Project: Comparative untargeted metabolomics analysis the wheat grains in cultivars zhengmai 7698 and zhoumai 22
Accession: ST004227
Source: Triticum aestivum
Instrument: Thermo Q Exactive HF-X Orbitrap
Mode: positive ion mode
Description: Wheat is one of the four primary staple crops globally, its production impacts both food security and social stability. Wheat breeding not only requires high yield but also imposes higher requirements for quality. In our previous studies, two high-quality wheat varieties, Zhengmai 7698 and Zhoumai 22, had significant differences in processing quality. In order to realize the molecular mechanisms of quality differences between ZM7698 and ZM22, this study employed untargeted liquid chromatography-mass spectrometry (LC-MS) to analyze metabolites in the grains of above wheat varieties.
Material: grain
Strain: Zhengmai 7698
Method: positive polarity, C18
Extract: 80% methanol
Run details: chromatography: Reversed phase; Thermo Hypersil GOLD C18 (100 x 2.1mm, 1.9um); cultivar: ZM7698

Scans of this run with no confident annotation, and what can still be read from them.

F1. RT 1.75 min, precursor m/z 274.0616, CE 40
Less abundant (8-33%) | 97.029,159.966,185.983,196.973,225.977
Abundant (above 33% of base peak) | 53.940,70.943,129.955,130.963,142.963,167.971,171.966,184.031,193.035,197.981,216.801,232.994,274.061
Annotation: No annotation. The spectrum may be mixed.

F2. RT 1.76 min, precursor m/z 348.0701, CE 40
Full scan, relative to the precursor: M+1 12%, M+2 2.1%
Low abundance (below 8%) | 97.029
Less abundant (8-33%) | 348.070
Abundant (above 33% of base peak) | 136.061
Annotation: Likely adenosine 5'-monophosphate, Nc1ncnc2c1ncn2C1OC(COP(=O)(O)O)C(O)C1O (C10H14N5O7P, [M+H]+).
Structure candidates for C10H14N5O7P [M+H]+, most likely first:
- adenosine 5'-monophosphate, Nc1ncnc2c1ncn2C1OC(COP(=O)(O)O)C(O)C1O: 79%
- 2'-Adenylic acid, Nc1ncnc2c1ncn2C1OC(CO)C(O)C1OP(=O)(O)O: 5%
- 3'-AMP, Nc1ncnc2c1ncn2C1OC(CO)C(OP(=O)(O)O)C1O: 4%
- 7-(5-O-phosphono-ribofuranosyl)-7H-purin-2-amine, N=c1nc2ncn(C3OC(COP(=O)(O)O)C(O)C3O)c2c[nH]1: 3%
- other: 9%
Peak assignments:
- 97.029 = C5H5O2+
- 348.070 = C10H15N5O7P+ precursor

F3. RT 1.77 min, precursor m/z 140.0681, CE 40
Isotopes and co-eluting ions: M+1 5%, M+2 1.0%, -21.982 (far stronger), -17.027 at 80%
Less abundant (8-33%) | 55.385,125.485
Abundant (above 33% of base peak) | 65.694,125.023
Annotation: Tentative composition C5H11NNaO2+. May be an in-source fragment. Some main peaks are unassigned, so the spectrum may be mixed.

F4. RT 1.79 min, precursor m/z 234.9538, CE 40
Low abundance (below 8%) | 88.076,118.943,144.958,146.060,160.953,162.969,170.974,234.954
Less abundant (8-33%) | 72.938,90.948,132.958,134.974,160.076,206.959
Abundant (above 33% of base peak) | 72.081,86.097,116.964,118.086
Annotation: Reads as inorganic or metal-containing ion. The spectrum may be mixed.

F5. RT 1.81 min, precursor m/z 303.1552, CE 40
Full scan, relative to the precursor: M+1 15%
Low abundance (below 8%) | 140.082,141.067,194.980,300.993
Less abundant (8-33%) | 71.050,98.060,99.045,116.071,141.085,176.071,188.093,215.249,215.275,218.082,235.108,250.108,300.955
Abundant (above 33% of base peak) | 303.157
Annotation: Ion formula C13H23N2O6+; adduct and structure open. A better scan would help confirm this.
Peak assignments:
- 71.050 = C4H7O+
- 98.060 = C5H8NO+
- 99.045 = C5H7O2+
- 116.071 = C5H10NO2+
- 141.067 = C6H9N2O2+
- 176.071 = C10H10NO2+
- 188.093 = C8H14NO4+
- 218.082 = C12H12NO3+ loss of CH11NO3
- 235.108 = C12H15N2O3+ loss of CH8O3
- 250.108 = C13H16NO4+ loss of 2 H2O + NH3
- 303.157 = C13H23N2O6+ precursor

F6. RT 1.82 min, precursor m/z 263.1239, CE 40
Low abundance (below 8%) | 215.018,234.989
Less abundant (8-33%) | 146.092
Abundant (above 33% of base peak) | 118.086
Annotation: By mass alone: 146.092 C5H12N3O2+, 118.086 C5H12NO2+. The spectrum may be mixed.

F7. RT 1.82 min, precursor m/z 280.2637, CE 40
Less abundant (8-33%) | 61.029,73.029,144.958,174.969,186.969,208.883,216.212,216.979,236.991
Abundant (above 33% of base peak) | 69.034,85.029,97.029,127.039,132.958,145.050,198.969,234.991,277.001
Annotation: By mass alone: 73.029 C3H5O2+, 69.034 C4H5O+, 61.029 C2H5O2+. The spectrum may be mixed.

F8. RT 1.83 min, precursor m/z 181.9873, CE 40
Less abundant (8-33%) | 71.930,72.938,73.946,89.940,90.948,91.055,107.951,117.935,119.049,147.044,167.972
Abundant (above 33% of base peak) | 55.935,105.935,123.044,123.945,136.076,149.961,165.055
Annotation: Reads as inorganic or metal-containing ion. The spectrum may be mixed.

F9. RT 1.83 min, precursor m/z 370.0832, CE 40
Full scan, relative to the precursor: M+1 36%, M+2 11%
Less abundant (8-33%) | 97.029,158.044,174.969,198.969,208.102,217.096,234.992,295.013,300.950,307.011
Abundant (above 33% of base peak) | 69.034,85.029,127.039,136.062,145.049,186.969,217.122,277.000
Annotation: By mass alone: 97.029 C5H5O2+, 85.029 C4H5O2+, 69.034 C4H5O+.

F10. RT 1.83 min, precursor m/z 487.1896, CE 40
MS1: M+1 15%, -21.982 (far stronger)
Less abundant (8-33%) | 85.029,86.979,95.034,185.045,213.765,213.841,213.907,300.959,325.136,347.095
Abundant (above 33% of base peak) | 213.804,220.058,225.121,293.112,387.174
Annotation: Tentatively COC1=C(NC(CCC(N)=O)COC2OC(CO)C(O)C(O)C2O)CC(O)(CO)CC1=O or a related isomer (C19H32N2O11, [M+Na]+). Another ion of the same compound would help confirm this.
Peak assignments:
- 85.029 = C4H5O2+
- 95.034 = C2H7O4+
- 185.045 = C8H9O5+
- 220.058 = C9H11NNaO4+
- 225.121 = C9H18N2NaO3+
- 293.112 = C12H18N2NaO5+
- 347.095 = C12H20NaO10+
- 387.174 = C15H28N2NaO8+

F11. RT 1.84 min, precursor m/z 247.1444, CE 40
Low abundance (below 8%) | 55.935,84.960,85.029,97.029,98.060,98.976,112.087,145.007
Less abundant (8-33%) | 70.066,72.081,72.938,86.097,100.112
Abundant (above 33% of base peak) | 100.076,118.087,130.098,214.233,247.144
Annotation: Tentative composition C14H19N2O2+. The spectrum may be mixed.
Peak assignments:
- 70.066 = C4H8N+
- 72.081 = C4H10N+
- 85.029 = C4H5O2+
- 86.097 = C5H12N+
- 97.029 = C5H5O2+
- 98.060 = C5H8NO+
- 100.076 = C5H10NO+
- 100.112 = C6H14N+
- 118.087 = C5H12NO2+
- 247.144 = C14H19N2O2+ precursor

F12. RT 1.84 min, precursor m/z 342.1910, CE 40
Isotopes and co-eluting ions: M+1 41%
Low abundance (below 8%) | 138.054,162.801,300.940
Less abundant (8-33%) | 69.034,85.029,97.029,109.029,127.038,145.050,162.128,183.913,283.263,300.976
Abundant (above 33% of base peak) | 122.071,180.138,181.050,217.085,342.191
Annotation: C17H28NO6+; most likely C17H27NO6 as [M+H]+. No structure assigned. A better scan would help confirm this.
Peak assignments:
- 69.034 = C4H5O+
- 85.029 = C4H5O2+
- 97.029 = C5H5O2+
- 109.029 = C6H5O2+
- 127.038 = C6H7O3+
- 145.050 = C6H9O4+
- 162.128 = C11H16N+
- 180.138 = C11H18NO+
- 181.050 = C9H9O4+
- 342.191 = C17H28NO6+ precursor

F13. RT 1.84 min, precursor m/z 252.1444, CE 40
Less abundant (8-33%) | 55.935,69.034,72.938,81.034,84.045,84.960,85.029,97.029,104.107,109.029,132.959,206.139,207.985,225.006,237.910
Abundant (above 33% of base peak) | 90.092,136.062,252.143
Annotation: Tentative composition C10H22NO6+. The spectrum may be mixed.
Peak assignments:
- 69.034 = C4H5O+
- 81.034 = C5H5O+
- 84.045 = C4H6NO+
- 85.029 = C4H5O2+
- 90.092 = C4H12NO+
- 97.029 = C5H5O2+
- 104.107 = C5H14NO+
- 109.029 = C6H5O2+
- 136.062 = C4H10NO4+
- 206.139 = C9H20NO4+ loss of CH2O2
- 252.143 = C10H22NO6+ precursor

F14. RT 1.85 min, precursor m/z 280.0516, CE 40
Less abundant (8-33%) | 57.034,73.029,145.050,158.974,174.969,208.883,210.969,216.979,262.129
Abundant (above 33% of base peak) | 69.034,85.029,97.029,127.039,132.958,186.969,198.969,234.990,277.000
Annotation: By mass alone: 73.029 C3H5O2+, 69.034 C4H5O+, 57.034 C3H5O+.

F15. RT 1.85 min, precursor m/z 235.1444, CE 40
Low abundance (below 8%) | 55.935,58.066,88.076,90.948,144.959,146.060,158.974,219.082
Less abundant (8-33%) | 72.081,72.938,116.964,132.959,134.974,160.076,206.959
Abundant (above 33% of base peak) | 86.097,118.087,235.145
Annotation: By mass alone: 88.076 C4H10NO+, 86.097 C5H12N+, 72.081 C4H10N+, 58.066 C3H8N+. Commonly read as 86.097 (leucine or isoleucine immonium), though other structures fit. The spectrum may be mixed.

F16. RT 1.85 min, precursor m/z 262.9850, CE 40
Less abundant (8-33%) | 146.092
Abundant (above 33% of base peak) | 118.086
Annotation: No confident match or formula. The spectrum may be mixed.

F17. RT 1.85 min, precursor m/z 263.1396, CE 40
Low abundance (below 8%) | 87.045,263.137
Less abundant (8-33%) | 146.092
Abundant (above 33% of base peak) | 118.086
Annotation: By mass alone: 118.086 C5H12NO2+. The spectrum may be mixed.

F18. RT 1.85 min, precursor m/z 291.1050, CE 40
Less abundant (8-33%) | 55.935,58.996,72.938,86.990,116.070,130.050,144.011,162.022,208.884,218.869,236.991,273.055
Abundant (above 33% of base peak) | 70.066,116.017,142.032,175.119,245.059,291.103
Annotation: By mass alone: 130.050 C5H8NO3+, 116.070 C5H10NO2+, 70.066 C4H8N+. Commonly read as 70.066 (proline immonium), though other structures fit. The spectrum may be mixed.

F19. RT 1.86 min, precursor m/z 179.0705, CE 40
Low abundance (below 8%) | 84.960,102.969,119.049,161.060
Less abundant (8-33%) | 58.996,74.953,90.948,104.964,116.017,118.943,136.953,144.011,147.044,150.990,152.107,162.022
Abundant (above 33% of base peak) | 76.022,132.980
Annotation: Tentative composition C10H11O3+. Another ion of the same compound would help confirm this. Some main peaks are unassigned, so the spectrum may be mixed. The spectrum may be mixed.

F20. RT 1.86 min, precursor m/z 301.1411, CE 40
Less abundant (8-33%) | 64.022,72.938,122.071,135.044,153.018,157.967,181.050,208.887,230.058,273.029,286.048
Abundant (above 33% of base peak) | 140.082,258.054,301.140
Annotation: Tentative composition C16H22NaO4+. Another ion of the same compound would help confirm this. The spectrum may be mixed.

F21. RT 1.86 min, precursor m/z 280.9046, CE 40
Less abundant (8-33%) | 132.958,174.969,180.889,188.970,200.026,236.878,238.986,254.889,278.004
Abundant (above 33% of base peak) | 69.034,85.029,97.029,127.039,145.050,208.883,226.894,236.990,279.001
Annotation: Reads as inorganic or metal-containing ion. A better scan would help confirm this. The spectrum may be mixed.

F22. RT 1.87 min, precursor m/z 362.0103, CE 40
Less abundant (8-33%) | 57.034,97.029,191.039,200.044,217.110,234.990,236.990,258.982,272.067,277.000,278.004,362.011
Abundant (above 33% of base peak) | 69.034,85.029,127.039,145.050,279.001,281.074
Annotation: By mass alone: 127.039 C6H7O3+, 97.029 C5H5O2+, 85.029 C4H5O2+, 69.034 C4H5O+, 57.034 C3H5O+. The spectrum may be mixed.

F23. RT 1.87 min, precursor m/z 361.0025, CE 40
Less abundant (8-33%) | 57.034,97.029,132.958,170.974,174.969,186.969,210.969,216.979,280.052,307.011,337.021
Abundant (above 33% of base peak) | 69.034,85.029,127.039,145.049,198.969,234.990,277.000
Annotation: By mass alone: 97.029 C5H5O2+, 85.029 C4H5O2+, 69.034 C4H5O+, 57.034 C3H5O+. The spectrum may be mixed.

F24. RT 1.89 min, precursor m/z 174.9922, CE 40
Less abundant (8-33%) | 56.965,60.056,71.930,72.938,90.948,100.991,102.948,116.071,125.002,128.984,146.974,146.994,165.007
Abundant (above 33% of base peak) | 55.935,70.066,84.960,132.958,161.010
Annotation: Unassigned. The spectrum may be mixed.

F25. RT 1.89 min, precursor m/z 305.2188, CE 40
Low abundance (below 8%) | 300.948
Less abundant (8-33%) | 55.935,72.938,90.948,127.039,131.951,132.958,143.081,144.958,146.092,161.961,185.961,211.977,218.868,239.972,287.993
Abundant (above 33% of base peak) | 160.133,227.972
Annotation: By mass alone: 143.081 C6H11N2O2+. The spectrum may be mixed.
